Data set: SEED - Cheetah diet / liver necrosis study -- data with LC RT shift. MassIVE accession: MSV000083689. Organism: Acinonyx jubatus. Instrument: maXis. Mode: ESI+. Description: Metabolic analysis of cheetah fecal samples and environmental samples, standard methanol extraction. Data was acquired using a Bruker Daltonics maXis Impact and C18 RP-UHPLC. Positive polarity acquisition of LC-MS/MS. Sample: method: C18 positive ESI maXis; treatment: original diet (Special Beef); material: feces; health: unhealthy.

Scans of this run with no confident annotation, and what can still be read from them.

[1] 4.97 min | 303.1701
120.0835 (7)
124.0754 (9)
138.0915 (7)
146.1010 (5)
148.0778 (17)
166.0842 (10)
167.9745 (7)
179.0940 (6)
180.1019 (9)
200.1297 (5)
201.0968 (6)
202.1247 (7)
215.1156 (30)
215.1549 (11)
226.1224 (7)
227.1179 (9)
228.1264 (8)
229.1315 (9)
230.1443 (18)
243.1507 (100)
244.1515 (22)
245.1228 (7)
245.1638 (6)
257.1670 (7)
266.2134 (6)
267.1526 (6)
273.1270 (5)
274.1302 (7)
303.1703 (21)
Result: Ion C17H23N2O3+, likely [M+H]+ of C17H22N2O3; structure open. This scan alone may not settle the call.
Peaks: 303.1703 C17H23N2O3+ (precursor); 243.1507 C15H19N2O+; 227.1179 C14H15N2O+; 226.1224 C15H16NO+; 215.1549 C14H19N2+; 180.1019 C10H14NO2+; 138.0915 C8H12NO+; 124.0754 C7H10NO+

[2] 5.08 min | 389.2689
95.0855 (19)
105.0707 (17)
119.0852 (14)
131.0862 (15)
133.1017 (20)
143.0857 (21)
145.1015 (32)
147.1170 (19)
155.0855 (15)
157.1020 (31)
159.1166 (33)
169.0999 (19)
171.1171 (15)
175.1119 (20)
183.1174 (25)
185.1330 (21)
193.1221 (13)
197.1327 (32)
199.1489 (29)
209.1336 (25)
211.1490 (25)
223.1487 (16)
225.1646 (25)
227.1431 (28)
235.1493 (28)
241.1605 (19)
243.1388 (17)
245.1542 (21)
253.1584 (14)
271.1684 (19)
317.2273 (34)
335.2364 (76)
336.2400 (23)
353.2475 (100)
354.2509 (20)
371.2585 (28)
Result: Likely 7-Ketodeoxycholic acid, CC(CCC(=O)O)C1CCC2C3C(=O)CC4CC(O)CCC4(C)C3CC(O)C12C (C24H38O5, [M+H-H2O]+). Likely class: Steroids and steroid derivatives.
Ranked candidates: 74% 7-Ketodeoxycholic acid, CC(CCC(=O)O)C1CCC2C3C(=O)CC4CC(O)CCC4(C)C3CC(O)C12C as [M+H-H2O]+; 4% 9(11),(5beta)-Cholenic acid-3alpha-ol-12-one, CC(CCC(=O)O)C1CCC2C3CCC4CC(O)CCC4(C)C3=CC(=O)C12C as [M+H]+; 22% none of these
Peaks: 371.2585 C24H35O3+; 353.2475 C24H33O2+; 335.2364 C24H31O+; 317.2273 C24H29+; 245.1542 C16H21O2+; 243.1388 C16H19O2+; 227.1431 C16H19O+; 225.1646 C17H21+; 211.1490 C16H19+; 209.1336 C16H17+; 199.1489 C15H19+; 197.1327 C15H17+; 193.1221 C12H17O2+; 185.1330 C14H17+; 183.1174 C14H15+; 175.1119 C12H15O+; 171.1171 C13H15+; 159.1166 C12H15+; 157.1020 C12H13+; 155.0855 C12H11+; 147.1170 C11H15+; 145.1015 C11H13+; 143.0857 C11H11+; 133.1017 C10H13+; 131.0862 C10H11+; 119.0852 C9H11+; 105.0707 C8H9+; 95.0855 C7H11+

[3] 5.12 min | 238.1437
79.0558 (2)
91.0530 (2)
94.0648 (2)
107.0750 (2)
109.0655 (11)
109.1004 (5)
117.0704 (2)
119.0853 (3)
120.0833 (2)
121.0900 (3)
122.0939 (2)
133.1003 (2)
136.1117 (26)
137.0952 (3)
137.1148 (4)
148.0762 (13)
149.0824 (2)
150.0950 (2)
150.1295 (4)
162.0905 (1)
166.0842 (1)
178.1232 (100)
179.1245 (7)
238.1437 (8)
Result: Ion C13H20NO3+, likely [M+H]+ of C13H19NO3; structure open.
Peaks: 238.1437 C13H20NO3+ (precursor); 178.1232 C11H16NO+; 148.0762 C9H10NO+; 136.1117 C9H14N+; 109.1004 C8H13+; 109.0655 C7H9O+

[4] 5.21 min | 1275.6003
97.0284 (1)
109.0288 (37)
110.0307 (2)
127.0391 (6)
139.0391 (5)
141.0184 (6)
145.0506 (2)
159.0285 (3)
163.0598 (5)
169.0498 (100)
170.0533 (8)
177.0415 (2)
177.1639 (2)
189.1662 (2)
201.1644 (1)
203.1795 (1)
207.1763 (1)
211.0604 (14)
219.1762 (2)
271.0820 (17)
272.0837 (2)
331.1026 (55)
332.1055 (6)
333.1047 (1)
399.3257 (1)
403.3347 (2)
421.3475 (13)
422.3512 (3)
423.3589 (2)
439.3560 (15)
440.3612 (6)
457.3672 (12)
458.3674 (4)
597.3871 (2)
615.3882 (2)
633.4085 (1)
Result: Likely Soyasaponin Af, CC(=O)OCC1OC(OC2C(O)COC(OC3C(O)C(C)(C)CC4C5=CCC6C7(C)CCC(OC8OC(C(=O)O)C(O)C(O)C8OC8OC(CO)C(O)C(O)C8O)C(C)(CO)C7CCC6(C)C5(C)CCC43C)C2O)C(OC(C)=O)C(OC(C)=O)C1OC(C)=O or a close isomer (C61H94O28, [M+H]+). Likely class: Organooxygen compounds.
Ranked candidates for C61H94O28 [M+H]+: 78% Soyasaponin Af, CC(=O)OCC1OC(OC2C(O)COC(OC3C(O)C(C)(C)CC4C5=CCC6C7(C)CCC(OC8OC(C(=O)O)C(O)C(O)C8OC8OC(CO)C(O)C(O)C8O)C(C)(CO)C7CCC6(C)C5(C)CCC43C)C2O)C(OC(C)=O)C(OC(C)=O)C1OC(C)=O; 22% none of these
Peaks: 457.3672 C30H49O3+; 439.3560 C30H47O2+; 421.3475 C30H45O+; 331.1026 C14H19O9+; 271.0820 C12H15O7+; 211.0604 C10H11O5+; 169.0498 C8H9O4+; 163.0598 C6H11O5+; 141.0184 C6H5O4+; 139.0391 C7H7O3+; 127.0391 C6H7O3+; 109.0288 C6H5O2+

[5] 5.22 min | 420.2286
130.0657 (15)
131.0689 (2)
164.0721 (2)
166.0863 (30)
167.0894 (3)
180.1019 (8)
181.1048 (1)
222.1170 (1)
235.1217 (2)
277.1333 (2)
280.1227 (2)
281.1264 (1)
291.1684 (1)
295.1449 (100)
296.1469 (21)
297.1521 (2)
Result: Ion formula probably C25H30N3O3+.
Peaks: 295.1449 C18H19N2O2+; 180.1019 C10H14NO2+; 166.0863 C9H12NO2+; 130.0657 C9H8N+

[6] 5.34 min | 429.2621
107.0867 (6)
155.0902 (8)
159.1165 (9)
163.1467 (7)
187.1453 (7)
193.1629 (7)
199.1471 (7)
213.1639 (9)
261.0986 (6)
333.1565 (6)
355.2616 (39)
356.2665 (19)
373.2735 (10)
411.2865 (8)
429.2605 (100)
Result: Composition C24H38NaO5+; not identified further. This scan alone may not settle the call.
Peaks: 429.2605 C24H38NaO5+ (precursor); 355.2616 C22H36NaO2+; 213.1639 C16H21+; 159.1165 C12H15+; 107.0867 C8H11+

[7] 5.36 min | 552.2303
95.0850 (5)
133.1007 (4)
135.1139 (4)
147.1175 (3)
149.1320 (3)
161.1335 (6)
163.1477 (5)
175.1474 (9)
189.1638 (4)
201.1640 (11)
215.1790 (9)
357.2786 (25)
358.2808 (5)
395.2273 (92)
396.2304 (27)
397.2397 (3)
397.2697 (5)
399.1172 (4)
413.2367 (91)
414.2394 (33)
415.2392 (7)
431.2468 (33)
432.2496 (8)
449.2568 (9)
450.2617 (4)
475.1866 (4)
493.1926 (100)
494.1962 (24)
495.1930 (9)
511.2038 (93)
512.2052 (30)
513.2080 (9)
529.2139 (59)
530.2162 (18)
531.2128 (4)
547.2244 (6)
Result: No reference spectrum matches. No confident formula. Low-mass fragments fit 163.1477 C12H19+, 161.1335 C12H17+, 95.0850 C7H11+.

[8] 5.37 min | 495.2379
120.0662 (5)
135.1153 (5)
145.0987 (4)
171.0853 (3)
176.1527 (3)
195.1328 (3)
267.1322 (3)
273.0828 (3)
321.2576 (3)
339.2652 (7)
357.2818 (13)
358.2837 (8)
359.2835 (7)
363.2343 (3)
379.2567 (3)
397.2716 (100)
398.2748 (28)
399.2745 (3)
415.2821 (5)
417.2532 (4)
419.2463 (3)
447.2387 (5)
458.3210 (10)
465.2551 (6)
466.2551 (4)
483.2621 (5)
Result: Likely Ursodeoxycholic acid 3-sulfate, CC(CCC(=O)O)C1CCC2C3C(O)CC4CC(OS(=O)(=O)O)CCC4(C)C3CCC12C or a close isomer (C24H40O7S, [M+Na]+).
Ranked candidates for C24H40O7S [M+Na]+: 10% CC(CCC(=O)O)C1CCC2C3CCC4CC(OS(=O)(=O)O)CCC4(C)C3CC(O)C12C; 5% deoxycholic acid 12-sulfate, CC(CCC(=O)O)C1CCC2C3CCC4CC(O)CCC4(C)C3CC(OS(=O)(=O)O)C12C; 4% Ursodeoxycholic acid 3-sulfate, CC(CCC(=O)O)C1CCC2C3C(O)CC4CC(OS(=O)(=O)O)CCC4(C)C3CCC12C; 81% none of these
Peaks: 415.2821 C24H40NaO4+; 397.2716 C24H38NaO3+; 339.2652 C22H36NaO+
